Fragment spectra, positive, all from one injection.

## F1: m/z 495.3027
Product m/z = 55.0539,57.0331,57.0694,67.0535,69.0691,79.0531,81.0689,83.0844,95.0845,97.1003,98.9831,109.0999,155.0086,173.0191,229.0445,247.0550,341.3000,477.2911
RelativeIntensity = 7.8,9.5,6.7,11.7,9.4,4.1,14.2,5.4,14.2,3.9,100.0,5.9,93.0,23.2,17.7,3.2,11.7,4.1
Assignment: Small ions: 69.0691 C5H9+, 67.0535 C5H7+, 57.0694 C4H9+, 57.0331 C3H5O+, 55.0539 C4H7+. No confident formula. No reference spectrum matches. It comes off at 521 s.

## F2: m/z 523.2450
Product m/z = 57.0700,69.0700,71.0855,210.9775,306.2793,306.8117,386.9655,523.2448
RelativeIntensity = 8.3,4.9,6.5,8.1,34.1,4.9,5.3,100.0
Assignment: Ion formula probably C22H45KO9P+. Another ion of the same compound would help confirm this. It comes off at 523 s.

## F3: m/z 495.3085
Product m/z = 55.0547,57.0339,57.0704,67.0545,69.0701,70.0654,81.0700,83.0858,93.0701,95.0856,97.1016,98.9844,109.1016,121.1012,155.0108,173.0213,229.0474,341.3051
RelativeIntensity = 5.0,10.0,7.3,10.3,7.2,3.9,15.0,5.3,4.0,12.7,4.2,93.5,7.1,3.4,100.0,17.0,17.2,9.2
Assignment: Ion C24H48O8P+, likely [M+H]+ of C24H47O8P; structure open. Class: Glycerophospholipids. (p = 0.98). It comes off at 524 s.
Peak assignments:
- 341.3051: C21H41O3+
- 229.0474: C6H14O7P+
- 173.0213: C3H10O6P+
- 155.0108: C3H8O5P+
- 109.1016: C8H13+
- 98.9844: H4O4P+
- 97.1016: C7H13+
- 95.0856: C7H11+
- 93.0701: C7H9+
- 83.0858: C6H11+
- 81.0700: C6H9+
- 69.0701: C5H9+
- 67.0545: C5H7+
- 57.0704: C4H9+
- 57.0339: C3H5O+
- 55.0547: C4H7+

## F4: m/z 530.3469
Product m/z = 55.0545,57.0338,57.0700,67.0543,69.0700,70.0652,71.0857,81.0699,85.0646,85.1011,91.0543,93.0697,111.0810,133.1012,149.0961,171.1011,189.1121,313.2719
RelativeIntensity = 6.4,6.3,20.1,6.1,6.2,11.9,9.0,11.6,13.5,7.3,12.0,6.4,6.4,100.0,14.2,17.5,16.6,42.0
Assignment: Ion C31H48NO6+, likely [M+NH4]+ of C31H44O6; structure open. Class: Benzene and substituted derivatives. (p = 0.85). It comes off at 526 s.
Peak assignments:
- 189.1121: C9H17O4+
- 171.1011: C9H15O3+
- 149.0961: C10H13O+
- 133.1012: C10H13+
- 111.0810: C7H11O+
- 93.0697: C7H9+
- 91.0543: C7H7+
- 85.1011: C6H13+
- 85.0646: C5H9O+
- 81.0699: C6H9+
- 71.0857: C5H11+
- 69.0700: C5H9+
- 67.0543: C5H7+
- 57.0700: C4H9+
- 57.0338: C3H5O+
- 55.0545: C4H7+

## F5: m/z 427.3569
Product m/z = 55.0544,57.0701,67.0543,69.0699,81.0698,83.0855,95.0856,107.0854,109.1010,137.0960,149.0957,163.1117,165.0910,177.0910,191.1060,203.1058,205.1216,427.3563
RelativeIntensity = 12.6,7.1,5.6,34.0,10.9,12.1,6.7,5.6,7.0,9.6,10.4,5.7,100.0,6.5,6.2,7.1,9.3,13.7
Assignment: Ion C29H47O2+, likely [M+H]+ of C29H46O2; structure open. Class: Prenol lipids. (p = 0.84). It comes off at 527 s.
Structure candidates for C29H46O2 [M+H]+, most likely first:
- CC(C)=CCCC(C)=CCCC(C)CCCC1(C)CCc2c(C)c(O)c(C)c(C)c2O1 (0.49)
- other (0.51)
Peak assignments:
- 427.3563: C29H47O2+ precursor
- 205.1216: C13H17O2+
- 203.1058: C13H15O2+
- 191.1060: C12H15O2+
- 177.0910: C11H13O2+
- 165.0910: C10H13O2+
- 163.1117: C11H15O+
- 149.0957: C10H13O+
- 137.0960: C9H13O+
- 109.1010: C8H13+
- 107.0854: C8H11+
- 95.0856: C7H11+
- 83.0855: C6H11+
- 81.0698: C6H9+
- 69.0699: C5H9+
- 67.0543: C5H7+
- 57.0701: C4H9+
- 55.0544: C4H7+

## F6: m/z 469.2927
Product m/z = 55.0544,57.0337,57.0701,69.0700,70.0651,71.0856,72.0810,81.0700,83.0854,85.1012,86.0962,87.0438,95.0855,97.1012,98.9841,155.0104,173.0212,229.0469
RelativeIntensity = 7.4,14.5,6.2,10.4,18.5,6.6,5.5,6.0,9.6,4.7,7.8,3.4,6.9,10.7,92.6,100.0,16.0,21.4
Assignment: Small ions: 97.1012 C7H13+, 95.0855 C7H11+, 86.0962 C5H12N+, 83.0854 C6H11+, 81.0700 C6H9+, 72.0810 C4H10N+, 71.0856 C5H11+, 70.0651 C4H8N+, 69.0700 C5H9+, 57.0701 C4H9+, 57.0337 C3H5O+, 55.0544 C4H7+. No confident formula. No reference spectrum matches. It comes off at 527 s.

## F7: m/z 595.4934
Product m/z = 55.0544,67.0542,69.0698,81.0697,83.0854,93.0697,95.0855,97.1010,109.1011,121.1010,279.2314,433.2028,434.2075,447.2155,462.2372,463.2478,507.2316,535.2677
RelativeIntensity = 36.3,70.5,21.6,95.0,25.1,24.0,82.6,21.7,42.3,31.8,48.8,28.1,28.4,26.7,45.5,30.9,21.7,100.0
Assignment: Small ions: 121.1010 C9H13+, 109.1011 C8H13+, 97.1010 C7H13+, 95.0855 C7H11+, 93.0697 C7H9+, 83.0854 C6H11+, 81.0697 C6H9+, 69.0698 C5H9+, 67.0542 C5H7+, 55.0544 C4H7+. No confident formula. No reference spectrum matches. It comes off at 528 s.

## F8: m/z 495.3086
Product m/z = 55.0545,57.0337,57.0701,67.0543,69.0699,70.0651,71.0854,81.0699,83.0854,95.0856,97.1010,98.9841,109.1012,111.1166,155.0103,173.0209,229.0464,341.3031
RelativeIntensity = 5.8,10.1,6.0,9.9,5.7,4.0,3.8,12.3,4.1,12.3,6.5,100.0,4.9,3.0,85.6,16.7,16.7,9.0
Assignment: Ion C24H48O8P+, likely [M+H]+ of C24H47O8P; structure open. Class: Glycerophospholipids. (p = 0.98). It comes off at 528 s.
Peak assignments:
- 229.0464: C6H14O7P+
- 173.0209: C3H10O6P+
- 155.0103: C3H8O5P+
- 109.1012: C8H13+
- 98.9841: H4O4P+
- 97.1010: C7H13+
- 95.0856: C7H11+
- 83.0854: C6H11+
- 81.0699: C6H9+
- 69.0699: C5H9+
- 67.0543: C5H7+
- 57.0701: C4H9+
- 57.0337: C3H5O+
- 55.0545: C4H7+

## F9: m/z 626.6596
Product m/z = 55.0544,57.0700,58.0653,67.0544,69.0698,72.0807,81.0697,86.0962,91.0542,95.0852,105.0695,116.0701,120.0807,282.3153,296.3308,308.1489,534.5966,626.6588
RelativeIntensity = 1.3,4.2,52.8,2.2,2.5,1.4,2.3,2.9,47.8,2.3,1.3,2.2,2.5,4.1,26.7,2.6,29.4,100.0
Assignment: Tentatively benzyl-methyl-dioctadecylazanium, CCCCCCCCCCCCCCCCCC[N+](C)(CCCCCCCCCCCCCCCCCC)Cc1ccccc1 or a related isomer (C44H84N, [M]+). Class: Benzene and substituted derivatives. (p = 0.66). It comes off at 528 s.
Structure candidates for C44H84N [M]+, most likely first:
- benzyl-methyl-dioctadecylazanium, CCCCCCCCCCCCCCCCCC[N+](C)(CCCCCCCCCCCCCCCCCC)Cc1ccccc1 (0.66)
- other (0.34)
Peak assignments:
- 626.6588: C44H84N+ precursor
- 534.5966: C37H76N+ loss of C7H8
- 296.3308: C20H42N+
- 282.3153: C19H40N+
- 120.0807: C8H10N+
- 95.0852: C7H11+
- 91.0542: C7H7+
- 86.0962: C5H12N+
- 81.0697: C6H9+
- 69.0698: C5H9+
- 67.0544: C5H7+
- 58.0653: C3H8N+
- 57.0700: C4H9+

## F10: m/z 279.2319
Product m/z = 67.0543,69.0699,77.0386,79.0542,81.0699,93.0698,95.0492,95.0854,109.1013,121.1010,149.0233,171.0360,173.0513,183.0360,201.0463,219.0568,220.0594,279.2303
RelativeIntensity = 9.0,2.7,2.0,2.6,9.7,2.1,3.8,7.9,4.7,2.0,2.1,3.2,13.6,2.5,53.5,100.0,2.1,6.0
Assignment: The ion is C18H31O2+. May be an in-source fragment. It comes off at 528 s.

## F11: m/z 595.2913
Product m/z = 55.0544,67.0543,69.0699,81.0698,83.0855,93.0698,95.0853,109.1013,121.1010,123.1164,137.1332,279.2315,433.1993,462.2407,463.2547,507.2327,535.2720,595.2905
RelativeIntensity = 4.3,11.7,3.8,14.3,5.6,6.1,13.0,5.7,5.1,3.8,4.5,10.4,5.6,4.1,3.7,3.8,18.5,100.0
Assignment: Small ions: 137.1332 C10H17+, 123.1164 C9H15+, 121.1010 C9H13+, 109.1013 C8H13+, 95.0853 C7H11+, 93.0698 C7H9+, 83.0855 C6H11+, 81.0698 C6H9+, 69.0699 C5H9+, 67.0543 C5H7+, 55.0544 C4H7+. No confident formula. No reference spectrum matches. It comes off at 528 s.

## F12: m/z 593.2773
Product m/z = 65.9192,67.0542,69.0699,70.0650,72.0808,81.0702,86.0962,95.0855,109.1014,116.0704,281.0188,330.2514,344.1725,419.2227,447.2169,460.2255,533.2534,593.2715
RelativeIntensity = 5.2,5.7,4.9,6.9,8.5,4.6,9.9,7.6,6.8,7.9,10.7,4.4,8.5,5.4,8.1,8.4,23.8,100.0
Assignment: Precursor loses C6H10O4 to 447.2169. Small ions: 116.0704 C5H10NO2+, 109.1014 C8H13+, 95.0855 C7H11+, 86.0962 C5H12N+, 81.0702 C6H9+, 72.0808 C4H10N+, 70.0650 C4H8N+, 69.0699 C5H9+, 67.0542 C5H7+. No confident formula. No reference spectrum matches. It comes off at 529 s.

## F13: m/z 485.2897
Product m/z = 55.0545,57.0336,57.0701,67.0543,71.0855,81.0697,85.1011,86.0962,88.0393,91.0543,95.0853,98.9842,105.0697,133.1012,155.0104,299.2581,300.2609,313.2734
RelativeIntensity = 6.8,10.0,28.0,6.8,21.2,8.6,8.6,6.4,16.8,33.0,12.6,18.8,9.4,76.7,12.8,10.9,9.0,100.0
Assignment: A weak lead: LPG 16:0, C22H45O9P, [M+H]+. (p = 0.64). It comes off at 530 s.
Peak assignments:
- 313.2734: C19H37O3+
- 299.2581: C18H35O3+
- 155.0104: C3H8O5P+
- 133.1012: C10H13+
- 105.0697: C8H9+
- 98.9842: H4O4P+
- 95.0853: C7H11+
- 91.0543: C7H7+
- 85.1011: C6H13+
- 81.0697: C6H9+
- 71.0855: C5H11+
- 67.0543: C5H7+
- 57.0701: C4H9+
- 57.0336: C3H5O+
- 55.0545: C4H7+

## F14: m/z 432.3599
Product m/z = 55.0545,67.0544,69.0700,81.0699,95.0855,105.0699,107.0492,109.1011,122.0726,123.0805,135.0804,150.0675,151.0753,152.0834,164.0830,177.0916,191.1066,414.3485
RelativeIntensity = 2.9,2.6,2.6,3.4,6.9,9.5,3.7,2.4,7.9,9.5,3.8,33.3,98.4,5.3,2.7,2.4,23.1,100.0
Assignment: Precursor loses H2O to 414.3485. Ranked ion formulas (unconfirmed): C26H46N3O2+ (score 0.81, explains 100%). If right, neutral C26H45N3O2, [M+H]+. Assuming C26H46N3O2+: assigned ions: 414.3485 C26H44N3O+, 191.1066 C12H15O2+, 151.0753 C9H11O2+, 123.0805 C8H11O+, 105.0699 C8H9+, 95.0855 C7H11+. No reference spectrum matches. It comes off at 532 s.

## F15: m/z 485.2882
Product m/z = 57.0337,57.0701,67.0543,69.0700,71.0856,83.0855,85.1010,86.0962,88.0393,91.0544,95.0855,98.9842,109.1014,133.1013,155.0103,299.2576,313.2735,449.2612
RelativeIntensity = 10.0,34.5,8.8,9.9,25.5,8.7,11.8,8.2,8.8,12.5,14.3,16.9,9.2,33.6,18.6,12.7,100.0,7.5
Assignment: A weak lead: LPG 16:0, C22H45O9P, [M+H]+. (p = 0.64). It comes off at 534 s.
Peak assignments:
- 313.2735: C19H37O3+
- 299.2576: C18H35O3+
- 155.0103: C3H8O5P+
- 133.1013: C10H13+
- 109.1014: C8H13+
- 98.9842: H4O4P+
- 95.0855: C7H11+
- 91.0544: C7H7+
- 85.1010: C6H13+
- 83.0855: C6H11+
- 71.0856: C5H11+
- 69.0700: C5H9+
- 67.0543: C5H7+
- 57.0701: C4H9+
- 57.0337: C3H5O+

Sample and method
Source: Mus musculus
MS platform: Q Exactive
Study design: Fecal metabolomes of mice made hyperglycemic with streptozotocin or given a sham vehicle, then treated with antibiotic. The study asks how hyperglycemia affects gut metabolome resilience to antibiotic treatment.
Strain: C57BL/6J
Material: feces
Method: Q Exactive
Dataset: Hyperglycemic Gut Antibiotic Resilience
